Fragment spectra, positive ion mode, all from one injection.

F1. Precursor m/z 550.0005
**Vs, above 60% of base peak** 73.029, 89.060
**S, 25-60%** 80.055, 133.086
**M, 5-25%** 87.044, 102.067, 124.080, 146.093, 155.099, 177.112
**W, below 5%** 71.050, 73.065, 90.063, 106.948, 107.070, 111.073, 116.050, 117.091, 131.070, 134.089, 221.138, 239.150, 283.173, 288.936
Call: By mass alone: 89.060 C4H9O2+, 87.044 C4H7O2+, 73.029 C3H5O2+. Often a marker: 89.060 (polyethylene glycol unit); isomers are possible. No formula scored well. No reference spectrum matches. Observed at 2.4 min.

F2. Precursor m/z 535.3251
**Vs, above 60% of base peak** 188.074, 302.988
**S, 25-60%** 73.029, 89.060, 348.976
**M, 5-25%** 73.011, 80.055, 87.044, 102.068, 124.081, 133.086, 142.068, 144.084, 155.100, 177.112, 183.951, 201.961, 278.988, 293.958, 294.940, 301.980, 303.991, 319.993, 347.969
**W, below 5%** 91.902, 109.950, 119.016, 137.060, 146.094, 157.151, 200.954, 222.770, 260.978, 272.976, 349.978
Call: By mass alone: 89.060 C4H9O2+, 87.044 C4H7O2+, 73.029 C3H5O2+. Often a marker: 89.060 (polyethylene glycol unit); isomers are possible. No formula scored well. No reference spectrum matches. Observed at 2.4 min.

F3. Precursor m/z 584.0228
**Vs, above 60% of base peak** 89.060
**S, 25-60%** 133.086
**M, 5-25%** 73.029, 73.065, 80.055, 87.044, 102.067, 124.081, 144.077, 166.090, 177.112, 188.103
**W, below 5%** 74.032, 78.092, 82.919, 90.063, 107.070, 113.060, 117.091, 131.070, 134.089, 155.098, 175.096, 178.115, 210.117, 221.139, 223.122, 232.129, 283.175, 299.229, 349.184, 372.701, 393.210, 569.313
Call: By mass alone: 144.077 C5H10N3O2+, 89.060 C4H9O2+, 87.044 C4H7O2+, 73.065 C4H9O+, 73.029 C3H5O2+. Often a marker: 89.060 (polyethylene glycol unit); isomers are possible. No formula scored well. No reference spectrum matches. Observed at 2.4 min.

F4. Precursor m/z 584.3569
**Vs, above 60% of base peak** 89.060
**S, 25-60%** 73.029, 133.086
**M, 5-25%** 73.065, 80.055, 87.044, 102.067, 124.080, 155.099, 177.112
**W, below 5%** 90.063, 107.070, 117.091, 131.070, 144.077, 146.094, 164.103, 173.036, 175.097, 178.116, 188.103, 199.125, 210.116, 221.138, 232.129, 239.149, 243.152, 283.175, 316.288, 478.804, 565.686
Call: By mass alone: 89.060 C4H9O2+, 87.044 C4H7O2+, 73.065 C4H9O+, 73.029 C3H5O2+. Often a marker: 89.060 (polyethylene glycol unit); isomers are possible. No formula scored well. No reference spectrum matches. Observed at 2.4 min.

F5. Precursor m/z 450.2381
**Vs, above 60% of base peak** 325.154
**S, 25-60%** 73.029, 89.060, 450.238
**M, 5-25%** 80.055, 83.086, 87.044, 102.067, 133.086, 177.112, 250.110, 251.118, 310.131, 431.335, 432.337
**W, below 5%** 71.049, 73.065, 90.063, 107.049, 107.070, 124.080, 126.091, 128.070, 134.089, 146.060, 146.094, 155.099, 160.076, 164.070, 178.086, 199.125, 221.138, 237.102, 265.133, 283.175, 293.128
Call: By mass alone: 89.060 C4H9O2+, 87.044 C4H7O2+, 83.086 C6H11+, 73.029 C3H5O2+. Often a marker: 89.060 (polyethylene glycol unit); isomers are possible. No formula scored well. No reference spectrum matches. Observed at 2.4 min.

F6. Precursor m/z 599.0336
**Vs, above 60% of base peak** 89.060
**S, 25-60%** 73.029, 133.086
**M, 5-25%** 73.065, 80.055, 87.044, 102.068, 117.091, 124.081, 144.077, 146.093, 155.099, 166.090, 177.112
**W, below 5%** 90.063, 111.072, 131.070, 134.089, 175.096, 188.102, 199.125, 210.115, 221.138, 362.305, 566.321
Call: By mass alone: 144.077 C5H10N3O2+, 117.091 C6H13O2+, 89.060 C4H9O2+, 87.044 C4H7O2+, 73.065 C4H9O+, 73.029 C3H5O2+. Often a marker: 89.060 (polyethylene glycol unit); isomers are possible. No formula scored well. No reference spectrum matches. Observed at 2.4 min.

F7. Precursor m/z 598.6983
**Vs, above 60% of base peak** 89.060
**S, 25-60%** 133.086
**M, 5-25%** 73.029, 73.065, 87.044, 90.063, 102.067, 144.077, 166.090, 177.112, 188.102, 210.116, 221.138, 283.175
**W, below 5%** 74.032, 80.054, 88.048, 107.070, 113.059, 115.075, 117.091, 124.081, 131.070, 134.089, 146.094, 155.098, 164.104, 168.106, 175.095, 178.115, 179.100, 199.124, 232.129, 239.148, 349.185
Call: By mass alone: 144.077 C5H10N3O2+, 89.060 C4H9O2+, 87.044 C4H7O2+, 73.065 C4H9O+, 73.029 C3H5O2+. Often a marker: 89.060 (polyethylene glycol unit); isomers are possible. No formula scored well. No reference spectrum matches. Observed at 2.4 min.

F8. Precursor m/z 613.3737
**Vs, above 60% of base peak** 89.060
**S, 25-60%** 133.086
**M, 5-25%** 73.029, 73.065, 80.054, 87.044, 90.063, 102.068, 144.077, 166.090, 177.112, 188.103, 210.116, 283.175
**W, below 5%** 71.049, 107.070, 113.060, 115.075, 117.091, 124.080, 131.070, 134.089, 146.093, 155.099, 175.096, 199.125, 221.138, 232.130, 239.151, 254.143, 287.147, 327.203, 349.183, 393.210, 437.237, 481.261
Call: By mass alone: 144.077 C5H10N3O2+, 89.060 C4H9O2+, 87.044 C4H7O2+, 73.065 C4H9O+, 73.029 C3H5O2+. Often a marker: 89.060 (polyethylene glycol unit); isomers are possible. No formula scored well. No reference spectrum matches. Observed at 2.4 min.

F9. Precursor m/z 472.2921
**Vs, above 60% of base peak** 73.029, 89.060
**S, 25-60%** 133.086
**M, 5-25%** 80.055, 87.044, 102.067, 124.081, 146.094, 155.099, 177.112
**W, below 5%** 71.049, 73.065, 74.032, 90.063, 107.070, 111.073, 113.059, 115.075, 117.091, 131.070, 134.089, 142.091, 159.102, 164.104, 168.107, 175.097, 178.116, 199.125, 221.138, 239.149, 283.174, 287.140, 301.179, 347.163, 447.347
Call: By mass alone: 89.060 C4H9O2+, 87.044 C4H7O2+, 73.029 C3H5O2+. Often a marker: 89.060 (polyethylene glycol unit); isomers are possible. No formula scored well. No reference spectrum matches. Observed at 2.4 min.

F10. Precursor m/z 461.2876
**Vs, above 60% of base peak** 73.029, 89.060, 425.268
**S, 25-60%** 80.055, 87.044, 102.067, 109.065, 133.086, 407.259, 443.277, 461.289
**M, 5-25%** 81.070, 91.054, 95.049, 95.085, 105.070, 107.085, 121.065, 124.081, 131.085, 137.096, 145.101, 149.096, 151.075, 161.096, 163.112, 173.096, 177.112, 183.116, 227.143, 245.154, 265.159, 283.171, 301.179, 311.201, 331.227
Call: Precursor loses H2O to 443.277. By mass alone: 163.112 C11H15O+, 151.075 C9H11O2+, 149.096 C10H13O+, 145.101 C11H13+, 137.096 C9H13O+, 131.085 C10H11+, 121.065 C8H9O+, 109.065 C7H9O+, 107.085 C8H11+, 105.070 C8H9+, 95.085 C7H11+, 95.049 C6H7O+, 91.054 C7H7+, 89.060 C4H9O2+, 87.044 C4H7O2+, 81.070 C6H9+, 73.029 C3H5O2+. Often a marker: 89.060 (polyethylene glycol unit); isomers are possible. No formula scored well. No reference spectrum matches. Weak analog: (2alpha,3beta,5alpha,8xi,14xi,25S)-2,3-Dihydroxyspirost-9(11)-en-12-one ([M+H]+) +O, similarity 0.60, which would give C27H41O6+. Observed at 2.5 min.

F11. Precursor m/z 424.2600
**Vs, above 60% of base peak** 300.183 [C18H24N2O2+•], 424.259 [precursor]
**S, 25-60%** 285.160 [C17H21N2O2+]
**M, 5-25%** 225.138 [C15H17N2+], 241.170 [C16H21N2+], 299.175 [C18H23N2O2+], 301.190 [C18H25N2O2+], 305.082
**W, below 5%** 70.065, 79.984, 81.070 [C6H9+], 81.942, 136.112, 166.086, 187.979, 212.131, 226.146, 227.155 [C15H19N2+], 237.109, 246.068, 255.148, 256.120, 270.134
Call: Tentative composition C25H34N3O3+. Possibly formed in the source. Observed at 2.6 min.

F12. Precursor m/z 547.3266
**Vs, above 60% of base peak** 299.175 [C18H23N2O2+]
**S, 25-60%** 300.183 [C18H24N2O2+•], 547.325 [precursor]
**M, 5-25%** 164.070 [C9H10NO2+], 422.243 [C25H32N3O3+], 423.251
**W, below 5%** 136.077, 136.113, 225.139, 226.147, 227.154, 239.155, 241.171, 270.135, 271.144, 285.159, 298.167, 350.223, 424.255
Call: Likely formula C32H42N4O4 ([M+H]+, ion C32H43N4O4+). Observed at 2.6 min.

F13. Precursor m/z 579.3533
**Vs, above 60% of base peak** 271.060 [C15H11O5+]
**S, 25-60%** 579.353 [precursor]
**M, 5-25%** 147.044 [C9H7O2+], 300.183, 329.187 [C19H25N2O3+], 422.244 [C25H32N3O3+], 436.175, 547.328 [C32H43N4O4+ (CH4O lost)]
**W, below 5%** 133.065, 164.039, 252.109, 255.148 [C16H19N2O+], 272.062, 299.174, 304.120, 314.161, 316.120, 407.380, 561.260, 561.342
Call: Likely formula C33H46N4O5 ([M+H]+, ion C33H47N4O5+). Class: Tetrapyrroles and derivatives. This scan alone may not settle the call. Observed at 2.7 min.

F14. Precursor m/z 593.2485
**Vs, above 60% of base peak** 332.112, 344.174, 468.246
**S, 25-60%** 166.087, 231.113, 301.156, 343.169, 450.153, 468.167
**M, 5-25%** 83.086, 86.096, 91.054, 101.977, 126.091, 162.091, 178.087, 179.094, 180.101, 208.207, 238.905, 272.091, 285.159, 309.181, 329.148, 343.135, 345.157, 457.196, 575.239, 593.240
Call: Precursor loses H2O to 575.239. By mass alone: 126.091 C7H12NO+, 91.054 C7H7+, 86.096 C5H12N+, 83.086 C6H11+. Often a marker: 86.096 (leucine or isoleucine immonium); isomers are possible. No formula scored well. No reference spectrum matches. Observed at 2.7 min.

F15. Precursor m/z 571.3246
**Vs, above 60% of base peak** 571.325 [precursor]
**S, 25-60%** 321.157 [C18H22N2NaO2+], 322.165 [C18H23N2NaO2+•], 446.241 [C25H33N3NaO3+]
**M, 5-25%** 148.073 [C7H11NNaO+], 202.084 [C10H13NNaO2+], 277.167 [C17H22N2Na+], 323.173 [C18H24N2NaO2+], 402.251 [C24H33N3NaO+], 447.249, 448.257 [C25H35N3NaO3+]
**W, below 5%** 146.058 [C7H9NNaO+], 255.185 [C17H23N2+], 263.153, 267.147 [C15H20N2NaO+], 269.162 [C15H22N2NaO+], 278.175 [C16H24NO3+], 281.162 [C16H22N2NaO+], 315.168 [C16H24N2NaO3+], 321.194 [C19H26N2NaO+], 327.169 [C17H24N2NaO3+], 403.259, 404.267, 474.124, 527.333
Call: Tentative composition C32H44N4NaO4+. Observed at 2.7 min.

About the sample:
The study covers: Homo sapiens, Solanum lycopersicum
Mass spectrometer: Q Exactive
Preparation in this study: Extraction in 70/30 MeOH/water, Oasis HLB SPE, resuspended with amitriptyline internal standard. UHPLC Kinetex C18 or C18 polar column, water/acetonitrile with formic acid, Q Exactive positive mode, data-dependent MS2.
Group: mixture percent fecal 1_fecal 2_tomato_serum: 75_0_0_25
Method: C18-RTshift chromatography, positive mode, Q Exactive
Extract: 70/30 methanol/water, SPE
Material: mixture of extracts
Study: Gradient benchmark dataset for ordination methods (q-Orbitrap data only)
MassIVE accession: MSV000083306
